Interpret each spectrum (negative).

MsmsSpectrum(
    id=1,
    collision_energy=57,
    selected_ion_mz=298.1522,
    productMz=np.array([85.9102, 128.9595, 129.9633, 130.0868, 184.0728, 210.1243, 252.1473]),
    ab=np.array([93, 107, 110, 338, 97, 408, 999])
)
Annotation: Composition C12H20N5O4-; not identified further. Another ion of the same compound would help confirm this. Retention time: 139 s.

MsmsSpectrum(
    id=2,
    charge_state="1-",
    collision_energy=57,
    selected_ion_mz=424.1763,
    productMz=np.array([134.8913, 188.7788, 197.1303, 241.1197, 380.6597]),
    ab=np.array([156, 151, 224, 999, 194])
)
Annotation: Tentative formulas, best first: C24H26NO6-, score 0.24. Retention time: 94 s.

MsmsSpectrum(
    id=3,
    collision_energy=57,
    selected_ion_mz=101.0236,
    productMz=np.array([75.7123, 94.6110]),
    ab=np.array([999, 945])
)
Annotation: Tentative composition C4H5O3-. Another ion of the same compound would help confirm this. Retention time: 67 s.

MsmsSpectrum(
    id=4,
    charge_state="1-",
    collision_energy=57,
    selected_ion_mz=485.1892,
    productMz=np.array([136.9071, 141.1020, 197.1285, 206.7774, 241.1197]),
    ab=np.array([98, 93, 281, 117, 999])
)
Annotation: Tentative formulas, best first: C20H29N4O10-, score 0.08. Retention time: 103 s.

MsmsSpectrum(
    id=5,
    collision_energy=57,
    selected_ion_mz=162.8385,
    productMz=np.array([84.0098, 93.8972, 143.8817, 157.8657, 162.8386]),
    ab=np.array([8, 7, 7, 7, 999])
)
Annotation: Likely inorganic or metal-containing ion. Estimated probability 0.65. Retention time: 136 s.

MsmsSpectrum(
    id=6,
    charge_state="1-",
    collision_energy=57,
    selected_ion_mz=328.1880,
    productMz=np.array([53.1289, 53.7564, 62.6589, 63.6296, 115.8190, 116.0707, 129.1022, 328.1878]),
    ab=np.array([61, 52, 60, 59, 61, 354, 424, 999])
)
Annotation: Composition C15H26N3O5-; not identified further. Estimated probability 0.94. Retention time: 69 s.
Assigned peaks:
328.1878 precursor
129.1022 C6H13N2O-
116.0707 C5H10NO2-

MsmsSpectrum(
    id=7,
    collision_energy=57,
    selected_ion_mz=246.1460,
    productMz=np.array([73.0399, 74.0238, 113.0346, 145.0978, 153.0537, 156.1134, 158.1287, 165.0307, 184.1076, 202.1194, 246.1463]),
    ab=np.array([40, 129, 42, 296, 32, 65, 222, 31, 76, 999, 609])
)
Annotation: [M-H]- of C10H21N3O4; probably Lysyl threonine, CC(O)C(NC(=O)C(N)CCCCN)C(=O)O or a near isomer. Class: Carboxylic acids and derivatives. Estimated probability 0.72. Retention time: 180 s.
Structure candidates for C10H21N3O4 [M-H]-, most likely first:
Lysyl threonine, CC(O)C(NC(=O)C(N)CCCCN)C(=O)O, p=0.72
not listed, p=0.28
Assigned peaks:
246.1463 precursor
202.1194 C8H16N3O3- (C2H4O lost)
184.1076 C8H14N3O2- (C2H6O2 lost)
158.1287 C7H16N3O- (C3H4O3 lost)
156.1134 C7H14N3O- (C3H6O3 lost)
145.0978 C6H13N2O2-
113.0346 C4H5N2O2-
74.0238 C2H4NO2-
73.0399 C2H5N2O-

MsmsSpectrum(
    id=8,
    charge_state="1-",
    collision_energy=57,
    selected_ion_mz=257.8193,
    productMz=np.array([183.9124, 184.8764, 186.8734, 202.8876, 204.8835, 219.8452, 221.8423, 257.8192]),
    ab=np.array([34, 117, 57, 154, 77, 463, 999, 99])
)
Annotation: Likely inorganic or metal-containing ion. Estimated probability 0.80. Retention time: 136 s.

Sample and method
Mass spectrometer: Thermo Q Exactive HF hybrid Orbitrap
Sample metadata: medium: Brain Heart Infusion; treatment: PicrotinPicrotoxinin; dose: 20 µM; material: bacterial growth medium; run type: medium control; sample source: bacterial growth media
Study: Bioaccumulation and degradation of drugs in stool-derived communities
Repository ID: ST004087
